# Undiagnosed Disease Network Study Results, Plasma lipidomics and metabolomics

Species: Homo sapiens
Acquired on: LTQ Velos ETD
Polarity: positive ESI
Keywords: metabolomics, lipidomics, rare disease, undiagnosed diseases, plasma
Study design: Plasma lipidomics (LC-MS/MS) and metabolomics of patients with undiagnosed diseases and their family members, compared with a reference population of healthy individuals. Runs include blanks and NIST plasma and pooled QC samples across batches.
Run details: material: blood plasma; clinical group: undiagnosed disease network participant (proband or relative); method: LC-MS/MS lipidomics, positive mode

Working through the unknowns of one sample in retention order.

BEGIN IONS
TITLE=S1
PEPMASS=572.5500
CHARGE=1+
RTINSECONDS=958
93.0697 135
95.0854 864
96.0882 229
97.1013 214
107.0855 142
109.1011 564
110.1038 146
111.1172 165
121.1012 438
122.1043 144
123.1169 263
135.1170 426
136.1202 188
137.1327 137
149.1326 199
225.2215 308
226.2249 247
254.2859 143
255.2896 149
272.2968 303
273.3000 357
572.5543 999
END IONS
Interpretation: Fragments with one fitting formula: 149.1326 C11H17+, 137.1327 C10H17+, 135.1170 C10H15+, 123.1169 C9H15+, 121.1012 C9H13+, 111.1172 C8H15+, 109.1011 C8H13+, 107.0855 C8H11+, 97.1013 C7H13+, 95.0854 C7H11+, 93.0697 C7H9+. No formula scored well. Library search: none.

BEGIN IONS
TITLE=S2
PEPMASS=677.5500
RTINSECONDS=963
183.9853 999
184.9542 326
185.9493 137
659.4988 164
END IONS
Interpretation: Likely inorganic or metal-containing ion. Estimated probability 0.80.

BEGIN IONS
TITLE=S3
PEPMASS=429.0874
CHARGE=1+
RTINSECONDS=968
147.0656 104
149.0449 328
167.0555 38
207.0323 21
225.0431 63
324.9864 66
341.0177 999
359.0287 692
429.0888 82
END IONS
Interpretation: Likely siloxane background ion. Estimated probability 0.95.

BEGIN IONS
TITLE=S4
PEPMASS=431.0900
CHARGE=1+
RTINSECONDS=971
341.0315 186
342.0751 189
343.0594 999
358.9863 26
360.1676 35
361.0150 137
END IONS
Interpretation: Likely inorganic or metal-containing ion. A better scan would help confirm this. Estimated probability 0.74.

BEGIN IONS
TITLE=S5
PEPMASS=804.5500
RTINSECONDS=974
183.9922 999 C7H5O4P+•
744.3920 149
745.3898 51
786.5339 22
804.5555 36 C46H79NO8P+ precursor
END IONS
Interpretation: Tentative composition C46H79NO8P+. Likely class: Glycerophospholipids. A better scan would help confirm this. Estimated probability 0.84.

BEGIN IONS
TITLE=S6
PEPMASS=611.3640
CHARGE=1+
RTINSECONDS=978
443.1778 119 C28H28O3P+
499.2397 999 C32H36O3P+
555.3027 259 C36H44O3P+
611.3654 22 C40H52O3P+ precursor
END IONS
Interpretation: Tentative composition C40H52O3P+. Estimated probability 0.66.
Chance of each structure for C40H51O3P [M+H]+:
CC(C)(C)c1ccc(OP(Oc2ccc(-c3ccccc3)cc2)Oc2ccc(C(C)(C)C)cc2C(C)(C)C)c(C(C)(C)C)c1 (in silico): 0.10
something else: 0.90

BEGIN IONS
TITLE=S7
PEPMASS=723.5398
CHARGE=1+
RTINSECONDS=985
146.9819 125 C2H5NaO4P+
500.4828 24
518.4932 27
540.4753 999
664.4678 437 C36H68NNaO6P+
723.5422 42 C39H77N2NaO6P+ precursor
END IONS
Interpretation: A weak lead: SM 34:2;O2, C39H77N2O6P, [M+Na]+. Estimated probability 0.55.

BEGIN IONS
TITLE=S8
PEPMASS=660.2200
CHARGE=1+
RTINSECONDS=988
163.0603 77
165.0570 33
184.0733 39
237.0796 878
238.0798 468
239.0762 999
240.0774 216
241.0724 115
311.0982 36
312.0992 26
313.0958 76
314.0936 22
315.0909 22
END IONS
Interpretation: Fragments with one fitting formula: 163.0603 C6H11O5+. Candidate ion formulas, none certain: C31H38N3O11S+ 0.15. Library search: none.

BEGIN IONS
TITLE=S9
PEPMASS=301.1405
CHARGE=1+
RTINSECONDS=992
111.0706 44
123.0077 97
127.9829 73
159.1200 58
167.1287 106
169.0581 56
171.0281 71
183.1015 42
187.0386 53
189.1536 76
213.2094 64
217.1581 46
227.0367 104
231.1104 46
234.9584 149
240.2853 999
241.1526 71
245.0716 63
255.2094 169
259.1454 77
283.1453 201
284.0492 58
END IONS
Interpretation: Composition C16H22NaO4+; not identified further. Another ion of the same compound would help confirm this.

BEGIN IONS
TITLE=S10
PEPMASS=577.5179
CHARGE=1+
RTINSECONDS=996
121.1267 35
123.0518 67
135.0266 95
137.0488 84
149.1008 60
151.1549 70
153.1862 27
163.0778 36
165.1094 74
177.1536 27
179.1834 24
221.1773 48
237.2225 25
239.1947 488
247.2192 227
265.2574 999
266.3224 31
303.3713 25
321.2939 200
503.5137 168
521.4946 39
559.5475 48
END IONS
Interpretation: Composition C37H69O4+; not identified further. A better scan would help confirm this. Some main peaks are unassigned, so the spectrum may be mixed.

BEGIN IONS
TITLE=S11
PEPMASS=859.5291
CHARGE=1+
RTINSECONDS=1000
265.0960 23
283.0031 999
577.5056 456 C33H69O7+
599.4745 444
603.3297 27
617.4954 62
723.4733 32
END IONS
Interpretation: A weak lead: PI 36:4, C45H79O13P, [M+H]+. A better scan would help confirm this. Estimated probability 0.55.

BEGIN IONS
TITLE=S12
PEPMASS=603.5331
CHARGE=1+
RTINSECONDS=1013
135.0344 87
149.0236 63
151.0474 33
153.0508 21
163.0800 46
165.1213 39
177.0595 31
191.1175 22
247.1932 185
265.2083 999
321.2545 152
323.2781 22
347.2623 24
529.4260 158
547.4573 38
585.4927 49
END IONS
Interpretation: Composition C39H71O4+; not identified further. A better scan would help confirm this. Some main peaks are unassigned, so the spectrum may be mixed.

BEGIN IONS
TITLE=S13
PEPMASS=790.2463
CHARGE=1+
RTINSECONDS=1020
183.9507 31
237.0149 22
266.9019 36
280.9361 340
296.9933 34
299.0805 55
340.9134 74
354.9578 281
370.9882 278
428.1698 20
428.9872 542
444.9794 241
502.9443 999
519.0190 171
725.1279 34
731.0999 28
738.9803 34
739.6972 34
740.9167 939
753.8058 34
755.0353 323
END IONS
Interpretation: Likely siloxane background ion. A better scan would help confirm this. Estimated probability 0.93.

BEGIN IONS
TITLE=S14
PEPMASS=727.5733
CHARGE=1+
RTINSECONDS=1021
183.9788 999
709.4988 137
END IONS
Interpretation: C41H80N2O6P+; most likely C41H79N2O6P as [M+H]+. No structure assigned. A better scan would help confirm this. Estimated probability 0.83.

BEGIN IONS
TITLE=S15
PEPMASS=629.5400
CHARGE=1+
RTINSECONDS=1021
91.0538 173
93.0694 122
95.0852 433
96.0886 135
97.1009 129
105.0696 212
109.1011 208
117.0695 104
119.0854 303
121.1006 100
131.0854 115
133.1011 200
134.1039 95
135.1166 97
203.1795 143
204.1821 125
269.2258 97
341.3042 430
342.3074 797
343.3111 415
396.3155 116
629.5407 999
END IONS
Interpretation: Tentative composition C41H71O4+. What was isolated is the M+2 isotope of that ion. Estimated probability 0.59.

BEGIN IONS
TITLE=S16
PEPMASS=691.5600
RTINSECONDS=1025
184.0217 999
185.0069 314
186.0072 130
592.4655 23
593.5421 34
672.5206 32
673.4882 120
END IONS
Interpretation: Likely inorganic or metal-containing ion. A better scan would help confirm this. Estimated probability 0.75.

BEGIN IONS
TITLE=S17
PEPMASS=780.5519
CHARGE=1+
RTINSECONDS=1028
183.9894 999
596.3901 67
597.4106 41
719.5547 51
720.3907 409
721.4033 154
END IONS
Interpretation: Tentative composition C44H79NO8P+. A better scan would help confirm this.

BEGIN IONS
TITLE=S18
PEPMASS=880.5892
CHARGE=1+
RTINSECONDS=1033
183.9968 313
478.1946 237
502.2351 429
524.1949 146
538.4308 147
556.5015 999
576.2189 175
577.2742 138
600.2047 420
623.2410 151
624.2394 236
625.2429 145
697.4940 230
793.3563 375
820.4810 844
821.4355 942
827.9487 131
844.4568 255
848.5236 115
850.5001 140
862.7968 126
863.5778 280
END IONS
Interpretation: Tentative composition C45H87NO13P+. A better scan would help confirm this. Some main peaks are unassigned, so the spectrum may be mixed.

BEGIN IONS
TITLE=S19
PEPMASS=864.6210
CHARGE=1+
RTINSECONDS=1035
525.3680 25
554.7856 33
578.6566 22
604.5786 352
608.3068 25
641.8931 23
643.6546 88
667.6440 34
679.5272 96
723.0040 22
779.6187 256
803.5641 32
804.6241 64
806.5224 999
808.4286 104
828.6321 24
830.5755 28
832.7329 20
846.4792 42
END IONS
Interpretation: Tentative composition C46H90NO11S+. A better scan would help confirm this. Some main peaks are unassigned, so the spectrum may be mixed.

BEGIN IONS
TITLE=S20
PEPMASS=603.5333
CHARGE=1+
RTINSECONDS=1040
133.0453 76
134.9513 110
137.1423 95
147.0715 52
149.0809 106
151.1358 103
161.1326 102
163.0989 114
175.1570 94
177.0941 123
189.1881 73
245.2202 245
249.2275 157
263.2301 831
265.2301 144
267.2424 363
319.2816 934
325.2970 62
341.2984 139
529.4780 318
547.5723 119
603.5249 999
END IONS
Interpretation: Fragments with one fitting formula: 161.1326 C12H17+, 149.0809 C6H13O4+. No formula scored well. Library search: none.

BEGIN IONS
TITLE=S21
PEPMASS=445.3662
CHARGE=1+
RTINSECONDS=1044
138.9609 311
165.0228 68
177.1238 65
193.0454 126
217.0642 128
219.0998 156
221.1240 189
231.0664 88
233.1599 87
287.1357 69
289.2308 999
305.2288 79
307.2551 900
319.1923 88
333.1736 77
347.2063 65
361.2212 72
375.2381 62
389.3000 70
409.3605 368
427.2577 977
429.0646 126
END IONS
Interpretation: Tentative composition C29H49O3+. A better scan would help confirm this. Some main peaks are unassigned, so the spectrum may be mixed.

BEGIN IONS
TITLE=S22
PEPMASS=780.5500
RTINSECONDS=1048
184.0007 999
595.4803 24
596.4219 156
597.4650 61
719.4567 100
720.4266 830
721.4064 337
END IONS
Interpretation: Composition C44H79NO8P+; not identified further. A better scan would help confirm this. Some main peaks are unassigned, so the spectrum may be mixed.
